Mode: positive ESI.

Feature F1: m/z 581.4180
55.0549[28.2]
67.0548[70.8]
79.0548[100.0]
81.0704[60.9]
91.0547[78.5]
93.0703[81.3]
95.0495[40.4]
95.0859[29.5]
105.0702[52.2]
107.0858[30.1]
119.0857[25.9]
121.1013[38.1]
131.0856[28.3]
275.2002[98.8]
Formula candidates: C37H57O5+ (100% of fragment height). Under C37H57O5+: fragments: 275.2002 C18H27O2+, 131.0856 C10H11+, 121.1013 C9H13+, 119.0857 C9H11+, 107.0858 C8H11+, 105.0702 C8H9+, 95.0859 C7H11+, 95.0495 C6H7O+, 93.0703 C7H9+, 91.0547 C7H7+, 81.0704 C6H9+, 79.0548 C6H7+, 67.0548 C5H7+, 55.0549 C4H7+. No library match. Elutes at 17.2 min.

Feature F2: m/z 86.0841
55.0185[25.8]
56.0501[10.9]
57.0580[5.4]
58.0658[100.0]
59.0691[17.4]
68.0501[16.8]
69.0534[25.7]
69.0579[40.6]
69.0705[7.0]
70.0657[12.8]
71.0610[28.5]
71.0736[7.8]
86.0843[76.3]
Mass differences fit NH3 to 69.0579. Small ions: 71.0610 C3H7N2+, 70.0657 C4H8N+, 58.0658 C3H8N+, 56.0501 C3H6N+. No formula scored well. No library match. Elutes at 20.8 min.

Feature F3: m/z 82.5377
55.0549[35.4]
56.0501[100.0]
No formula scored well. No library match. Elutes at 13.4 min.

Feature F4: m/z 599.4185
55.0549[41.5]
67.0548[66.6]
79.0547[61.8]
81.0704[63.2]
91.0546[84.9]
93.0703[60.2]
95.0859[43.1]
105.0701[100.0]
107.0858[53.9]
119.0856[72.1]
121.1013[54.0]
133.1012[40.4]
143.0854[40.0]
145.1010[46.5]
Small ions: 145.1010 C11H13+, 143.0854 C11H11+, 133.1012 C10H13+, 121.1013 C9H13+, 119.0856 C9H11+, 107.0858 C8H11+, 105.0701 C8H9+, 95.0859 C7H11+, 93.0703 C7H9+, 91.0546 C7H7+, 81.0704 C6H9+, 79.0547 C6H7+, 67.0548 C5H7+, 55.0549 C4H7+. Often a marker: 91.0546 (benzyl or tropylium); isomers are possible. Formula candidates: C39H55N2O3+ (100% of fragment height). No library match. Elutes at 14.2 min.

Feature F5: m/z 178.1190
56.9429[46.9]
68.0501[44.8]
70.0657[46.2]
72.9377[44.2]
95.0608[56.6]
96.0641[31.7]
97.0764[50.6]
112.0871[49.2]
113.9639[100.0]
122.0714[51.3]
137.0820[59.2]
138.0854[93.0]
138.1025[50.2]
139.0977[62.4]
Small ions: 112.0871 C5H10N3+, 70.0657 C4H8N+, 68.0501 C4H6N+. Often a marker: 70.0657 (proline immonium); isomers are possible. No formula scored well. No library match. Elutes at 18.8 min.

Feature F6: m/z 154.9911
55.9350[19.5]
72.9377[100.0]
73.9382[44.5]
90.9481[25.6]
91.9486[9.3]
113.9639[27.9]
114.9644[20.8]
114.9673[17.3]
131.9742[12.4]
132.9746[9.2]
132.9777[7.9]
Likely inorganic or metal-containing ion. Estimated probability 0.80. Elutes at 22.4 min.

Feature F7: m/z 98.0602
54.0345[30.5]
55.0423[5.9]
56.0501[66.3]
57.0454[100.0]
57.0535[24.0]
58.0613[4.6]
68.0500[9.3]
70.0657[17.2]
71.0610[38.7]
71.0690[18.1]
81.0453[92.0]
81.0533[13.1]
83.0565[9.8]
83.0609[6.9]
Ion formula probably C5H8NO+. The call may need more than this one scan. Elutes at 20.7 min.

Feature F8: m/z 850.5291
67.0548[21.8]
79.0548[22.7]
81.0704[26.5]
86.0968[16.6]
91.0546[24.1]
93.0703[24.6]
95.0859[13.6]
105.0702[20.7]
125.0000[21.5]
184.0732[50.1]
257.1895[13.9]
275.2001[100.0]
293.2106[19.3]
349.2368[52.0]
Small ions: 105.0702 C8H9+, 95.0859 C7H11+, 93.0703 C7H9+, 91.0546 C7H7+, 86.0968 C5H12N+, 81.0704 C6H9+, 79.0548 C6H7+, 67.0548 C5H7+. Often a marker: 91.0546 (benzyl or tropylium); isomers are possible. No formula scored well. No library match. Elutes at 15.5 min.

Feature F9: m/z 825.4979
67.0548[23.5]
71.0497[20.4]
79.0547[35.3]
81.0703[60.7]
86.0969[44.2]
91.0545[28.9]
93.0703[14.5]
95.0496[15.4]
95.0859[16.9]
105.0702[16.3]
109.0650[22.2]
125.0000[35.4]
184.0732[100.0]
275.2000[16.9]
Small ions: 109.0650 C7H9O+, 105.0702 C8H9+, 95.0859 C7H11+, 95.0496 C6H7O+, 93.0703 C7H9+, 91.0545 C7H7+, 86.0969 C5H12N+, 81.0703 C6H9+, 79.0547 C6H7+, 71.0497 C4H7O+, 67.0548 C5H7+. Often a marker: 91.0545 (benzyl or tropylium); isomers are possible. No formula scored well. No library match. Elutes at 14.7 min.

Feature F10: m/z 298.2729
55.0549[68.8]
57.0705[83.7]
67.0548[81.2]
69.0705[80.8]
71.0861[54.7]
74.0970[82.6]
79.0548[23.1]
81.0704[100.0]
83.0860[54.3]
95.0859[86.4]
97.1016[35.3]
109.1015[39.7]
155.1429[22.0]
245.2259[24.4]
Ion C18H36NO2+, likely [M+H]+ of C18H35NO2; structure open. Estimated probability 0.71. Elutes at 15.3 min.
Peak assignments: 155.1429 C10H19O+ | 109.1015 C8H13+ | 97.1016 C7H13+ | 95.0859 C7H11+ | 83.0860 C6H11+ | 81.0704 C6H9+ | 79.0548 C6H7+ | 74.0970 C4H12N+ | 71.0861 C5H11+ | 69.0705 C5H9+ | 67.0548 C5H7+ | 57.0705 C4H9+ | 55.0549 C4H7+

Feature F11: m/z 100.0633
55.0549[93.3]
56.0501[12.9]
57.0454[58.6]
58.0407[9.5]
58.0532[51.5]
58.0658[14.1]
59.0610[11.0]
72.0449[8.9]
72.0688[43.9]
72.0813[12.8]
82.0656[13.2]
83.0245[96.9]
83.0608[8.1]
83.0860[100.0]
Mass differences fit CO to 72.0688, C2H2O to 58.0532. Small ions: 83.0608 C4H7N2+, 72.0449 C3H6NO+, 59.0610 C2H7N2+, 58.0658 C3H8N+, 57.0454 C2H5N2+, 56.0501 C3H6N+, 55.0549 C4H7+. No formula scored well. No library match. Elutes at 15.0 min.

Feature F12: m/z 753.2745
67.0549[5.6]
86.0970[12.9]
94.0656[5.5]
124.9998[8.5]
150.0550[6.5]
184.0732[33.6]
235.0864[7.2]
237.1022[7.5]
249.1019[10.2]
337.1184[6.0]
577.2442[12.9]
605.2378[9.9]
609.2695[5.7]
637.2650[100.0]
Mass differences fit C6H8O6 to 577.2442. Small ions: 94.0656 C6H8N+, 86.0970 C5H12N+, 67.0549 C5H7+. No formula scored well. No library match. Elutes at 15.9 min.

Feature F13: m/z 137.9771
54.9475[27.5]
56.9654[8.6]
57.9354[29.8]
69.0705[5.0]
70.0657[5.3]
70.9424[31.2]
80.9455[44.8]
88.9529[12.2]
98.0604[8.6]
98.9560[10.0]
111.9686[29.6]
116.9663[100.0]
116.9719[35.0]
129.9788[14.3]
Likely inorganic or metal-containing ion. Estimated probability 0.80. Elutes at 24.5 min.

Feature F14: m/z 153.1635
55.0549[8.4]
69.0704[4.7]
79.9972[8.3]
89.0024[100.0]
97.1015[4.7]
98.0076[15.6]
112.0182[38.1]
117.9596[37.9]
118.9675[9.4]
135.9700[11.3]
Ion formula probably C11H21+. The call may need more than this one scan. Much of the strong signal is not assigned to this ion. Elutes at 13.5 min.

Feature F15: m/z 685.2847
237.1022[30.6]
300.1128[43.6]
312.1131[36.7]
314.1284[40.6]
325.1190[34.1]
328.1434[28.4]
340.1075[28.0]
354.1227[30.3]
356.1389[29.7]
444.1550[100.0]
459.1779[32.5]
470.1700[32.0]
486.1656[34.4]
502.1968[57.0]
Formula candidates: C37H41N4O9+ (100% of fragment height). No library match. Elutes at 14.8 min.

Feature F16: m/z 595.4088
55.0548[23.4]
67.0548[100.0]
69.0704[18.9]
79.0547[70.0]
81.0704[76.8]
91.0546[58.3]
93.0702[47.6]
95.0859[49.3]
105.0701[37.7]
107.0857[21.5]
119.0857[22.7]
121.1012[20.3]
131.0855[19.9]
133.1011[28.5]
Ion formula probably C36H55N2O5+. Estimated probability 0.70. Elutes at 14.8 min.
Peak assignments: 133.1011 C10H13+ | 131.0855 C10H11+ | 121.1012 C9H13+ | 119.0857 C9H11+ | 107.0857 C8H11+ | 105.0701 C8H9+ | 95.0859 C7H11+ | 93.0702 C7H9+ | 91.0546 C7H7+ | 81.0704 C6H9+ | 79.0547 C6H7+ | 69.0704 C5H9+ | 67.0548 C5H7+ | 55.0548 C4H7+

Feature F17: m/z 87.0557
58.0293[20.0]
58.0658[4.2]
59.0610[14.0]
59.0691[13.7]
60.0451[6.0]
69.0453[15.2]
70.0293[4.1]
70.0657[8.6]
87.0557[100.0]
Mass differences fit NH3 to 70.0293, H2O to 69.0453, HCN to 60.0451, CO to 59.0610. Small ions: 70.0293 C3H4NO+, 69.0453 C3H5N2+, 60.0451 C2H6NO+, 59.0610 C2H7N2+, 58.0293 C2H4NO+. No formula scored well. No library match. Elutes at 22.0 min.

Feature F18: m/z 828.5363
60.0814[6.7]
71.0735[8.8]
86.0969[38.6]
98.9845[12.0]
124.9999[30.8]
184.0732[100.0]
Ion formula probably C44H79NO11P+. Likely class: Glycerophospholipids. Estimated probability 0.87. Elutes at 15.9 min.
Peak assignments: 184.0732 C5H15NO4P+ | 124.9999 C2H6O4P+ | 98.9845 H4O4P+ | 86.0969 C5H12N+ | 60.0814 C3H10N+

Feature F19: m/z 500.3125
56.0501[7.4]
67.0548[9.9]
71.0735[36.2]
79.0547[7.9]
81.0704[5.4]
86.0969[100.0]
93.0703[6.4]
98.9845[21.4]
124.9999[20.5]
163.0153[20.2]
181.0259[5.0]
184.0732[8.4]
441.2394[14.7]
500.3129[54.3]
Tentatively the lipid LPC 18:3 (C26H48NO7P, [M+H-H2O]+). Estimated probability 0.51. Elutes at 13.5 min.
Peak assignments: 500.3129 precursor | 441.2394 C23H38O6P+ (C3H9N lost) | 184.0732 C5H15NO4P+ | 181.0259 C5H10O5P+ | 163.0153 C5H8O4P+ | 124.9999 C2H6O4P+ | 98.9845 H4O4P+ | 93.0703 C7H9+ | 86.0969 C5H12N+ | 81.0704 C6H9+ | 79.0547 C6H7+ | 67.0548 C5H7+ | 56.0501 C3H6N+

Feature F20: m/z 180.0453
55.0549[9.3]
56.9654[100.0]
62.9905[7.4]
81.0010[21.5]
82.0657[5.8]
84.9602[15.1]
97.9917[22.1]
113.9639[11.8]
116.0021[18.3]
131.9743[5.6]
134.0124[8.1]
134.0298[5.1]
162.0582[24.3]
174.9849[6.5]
Reads as calcium adduct ion (CaC8H12O2+). Estimated probability 0.54. Elutes at 23.4 min.

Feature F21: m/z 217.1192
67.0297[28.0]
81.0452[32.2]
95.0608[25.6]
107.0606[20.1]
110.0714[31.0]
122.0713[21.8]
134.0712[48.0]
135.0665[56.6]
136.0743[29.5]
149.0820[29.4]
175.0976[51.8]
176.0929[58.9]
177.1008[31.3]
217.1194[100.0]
Ion formula probably C10H13N6+. Estimated probability 0.74. Elutes at 17.0 min.
Peak assignments: 217.1194 precursor | 177.1008 C8H11N5+• | 176.0929 C8H10N5+ (C2H3N lost) | 175.0976 C9H11N4+ (CH2N2 lost) | 149.0820 C7H9N4+ (C3H4N2 lost) | 136.0743 C6H8N4+• | 135.0665 C6H7N4+ (C4H6N2 lost) | 134.0712 C7H8N3+ (C3H5N3 lost) | 122.0713 C6H8N3+ (C4H5N3 lost) | 110.0714 C5H8N3+ | 107.0606 C6H7N2+ | 95.0608 C5H7N2+ | 81.0452 C4H5N2+ | 67.0297 C3H3N2+

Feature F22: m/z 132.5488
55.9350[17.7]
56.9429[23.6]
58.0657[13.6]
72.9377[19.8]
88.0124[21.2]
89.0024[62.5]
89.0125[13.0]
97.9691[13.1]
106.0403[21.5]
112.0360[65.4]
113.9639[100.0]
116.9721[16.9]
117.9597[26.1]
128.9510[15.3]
No formula scored well. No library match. Elutes at 21.4 min.

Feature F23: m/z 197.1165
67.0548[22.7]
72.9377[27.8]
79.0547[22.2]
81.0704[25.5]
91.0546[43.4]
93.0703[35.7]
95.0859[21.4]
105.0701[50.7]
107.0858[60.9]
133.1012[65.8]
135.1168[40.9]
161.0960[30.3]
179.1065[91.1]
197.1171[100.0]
Mass differences fit H2O to 179.1065, 2 H2O to 161.0960, CH2O2 + H2O to 133.1012. Small ions: 135.1168 C10H15+, 133.1012 C10H13+, 107.0858 C8H11+, 105.0701 C8H9+, 95.0859 C7H11+, 93.0703 C7H9+, 91.0546 C7H7+, 81.0704 C6H9+, 79.0547 C6H7+, 67.0548 C5H7+. Often a marker: 91.0546 (benzyl or tropylium); isomers are possible. No formula scored well. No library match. Elutes at 23.5 min.

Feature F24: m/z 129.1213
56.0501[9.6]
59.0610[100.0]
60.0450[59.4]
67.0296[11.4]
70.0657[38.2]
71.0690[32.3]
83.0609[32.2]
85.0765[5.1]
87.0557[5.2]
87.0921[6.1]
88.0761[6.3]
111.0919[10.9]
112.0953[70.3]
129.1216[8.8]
The ion is C6H14N3+. What was isolated is the M+1 isotope of that ion. Estimated probability 0.98. Elutes at 18.2 min.

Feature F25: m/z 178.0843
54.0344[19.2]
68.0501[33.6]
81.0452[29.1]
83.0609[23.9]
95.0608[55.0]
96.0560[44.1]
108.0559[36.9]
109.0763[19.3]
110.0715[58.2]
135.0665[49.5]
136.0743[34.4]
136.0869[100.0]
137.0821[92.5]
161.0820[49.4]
Mass differences fit C2H2O to 136.0743. Small ions: 136.0869 C7H10N3+, 110.0715 C5H8N3+, 109.0763 C6H9N2+, 108.0559 C5H6N3+, 83.0609 C4H7N2+, 68.0501 C4H6N+, 54.0344 C3H4N+. Often a marker: 110.0715 (histidine immonium); isomers are possible. No formula scored well. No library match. Elutes at 16.6 min.

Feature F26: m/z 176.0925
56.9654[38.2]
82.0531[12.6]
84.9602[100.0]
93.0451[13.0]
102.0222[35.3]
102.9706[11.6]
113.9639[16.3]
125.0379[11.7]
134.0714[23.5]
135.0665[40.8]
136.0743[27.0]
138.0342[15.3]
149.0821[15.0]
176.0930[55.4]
Ion formula probably C8H10N5+. Elutes at 21.9 min.

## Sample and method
Organism: Arabidopsis thaliana
Mass spectrometer: Q Exactive
Study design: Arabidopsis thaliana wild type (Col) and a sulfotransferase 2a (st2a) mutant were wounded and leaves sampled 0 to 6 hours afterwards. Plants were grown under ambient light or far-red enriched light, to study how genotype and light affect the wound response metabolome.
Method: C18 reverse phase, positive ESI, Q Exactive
Setting: far-red enriched light
Genotype: sulfotransferase 2a mutant
Treatment: wounding
Time: 0 h after wounding
Extract: methanol-water (1:1)
Material: leaves
Study: Athaliana WT mutant 0-6h positive mode
